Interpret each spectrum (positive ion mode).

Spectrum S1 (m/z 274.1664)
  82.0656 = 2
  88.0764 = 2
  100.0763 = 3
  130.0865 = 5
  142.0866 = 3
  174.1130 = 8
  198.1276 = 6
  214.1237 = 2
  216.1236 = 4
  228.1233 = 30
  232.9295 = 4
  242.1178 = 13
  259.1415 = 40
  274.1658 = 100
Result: Low-mass fragments fit 100.0763 C5H10NO+, 88.0764 C4H10NO+, 82.0656 C5H8N+. Elutes at 1.0 min.

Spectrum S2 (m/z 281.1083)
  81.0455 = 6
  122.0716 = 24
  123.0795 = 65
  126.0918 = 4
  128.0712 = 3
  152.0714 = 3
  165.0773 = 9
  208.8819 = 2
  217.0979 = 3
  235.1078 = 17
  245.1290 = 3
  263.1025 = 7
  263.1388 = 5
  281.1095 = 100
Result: Low-mass fragments fit 122.0716 C6H8N3+, 81.0455 C4H5N2+. Elutes at 1.0 min.

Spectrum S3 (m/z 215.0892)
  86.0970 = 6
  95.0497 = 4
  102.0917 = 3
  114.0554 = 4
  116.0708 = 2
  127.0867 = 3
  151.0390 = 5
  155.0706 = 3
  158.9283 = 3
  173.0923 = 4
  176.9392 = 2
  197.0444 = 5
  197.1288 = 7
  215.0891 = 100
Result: Low-mass fragments fit 173.0923 C7H13N2O3+. Elutes at 1.1 min.

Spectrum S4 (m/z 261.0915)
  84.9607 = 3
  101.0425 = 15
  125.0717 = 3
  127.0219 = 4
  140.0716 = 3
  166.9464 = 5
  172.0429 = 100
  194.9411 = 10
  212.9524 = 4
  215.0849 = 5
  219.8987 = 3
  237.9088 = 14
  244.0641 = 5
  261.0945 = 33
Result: C10H17N2O4S+; most likely C10H16N2O4S as [M+H]+. No structure assigned. Class: Carboxylic acids and derivatives. Estimated probability 0.89. Elutes at 1.1 min.

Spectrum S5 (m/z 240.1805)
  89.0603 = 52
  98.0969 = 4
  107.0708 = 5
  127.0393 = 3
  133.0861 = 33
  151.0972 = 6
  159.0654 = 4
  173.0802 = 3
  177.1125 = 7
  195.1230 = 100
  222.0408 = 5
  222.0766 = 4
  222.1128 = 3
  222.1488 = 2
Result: Neutral losses: C2H7N to 195.1230. [M+NH4]+ of C10H22O5, probably 3,6,9,12-Tetraoxatetradecan-1-ol, CCOCCOCCOCCOCCO. Estimated probability 0.71. Elutes at 1.3 min.
Ranked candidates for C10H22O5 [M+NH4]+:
- 3,6,9,12-Tetraoxatetradecan-1-ol, CCOCCOCCOCCOCCO, p=0.71
- something else, p=0.29

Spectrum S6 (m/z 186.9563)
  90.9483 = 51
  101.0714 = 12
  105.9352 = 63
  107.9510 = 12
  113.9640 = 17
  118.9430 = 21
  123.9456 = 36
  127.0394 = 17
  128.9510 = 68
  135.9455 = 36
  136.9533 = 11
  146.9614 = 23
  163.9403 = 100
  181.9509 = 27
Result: Reads as inorganic or metal-containing ion. Estimated probability 0.80. Elutes at 1.4 min.

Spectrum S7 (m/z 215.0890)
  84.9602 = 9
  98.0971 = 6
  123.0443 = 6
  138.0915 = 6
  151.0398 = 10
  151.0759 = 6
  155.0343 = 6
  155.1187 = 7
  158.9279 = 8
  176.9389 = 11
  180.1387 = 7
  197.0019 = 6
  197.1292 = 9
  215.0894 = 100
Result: Best ion formula, uncertain: C8H16NaO5+. The call may need more than this one scan. Elutes at 1.5 min.

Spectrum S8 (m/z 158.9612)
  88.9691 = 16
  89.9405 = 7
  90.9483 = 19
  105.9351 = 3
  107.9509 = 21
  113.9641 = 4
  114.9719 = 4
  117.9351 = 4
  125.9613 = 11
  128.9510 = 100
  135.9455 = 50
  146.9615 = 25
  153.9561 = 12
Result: Reads as inorganic or metal-containing ion. Estimated probability 0.80. Elutes at 1.6 min.

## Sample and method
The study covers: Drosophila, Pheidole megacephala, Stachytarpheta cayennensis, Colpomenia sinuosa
Mass spectrometer: Q Exactive
Material: seawater dissolved organic matter
Method: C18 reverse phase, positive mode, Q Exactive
Extract: methanol (100%)
Latitude and longitude as deposited: 21.64 N, 158.06 W
Data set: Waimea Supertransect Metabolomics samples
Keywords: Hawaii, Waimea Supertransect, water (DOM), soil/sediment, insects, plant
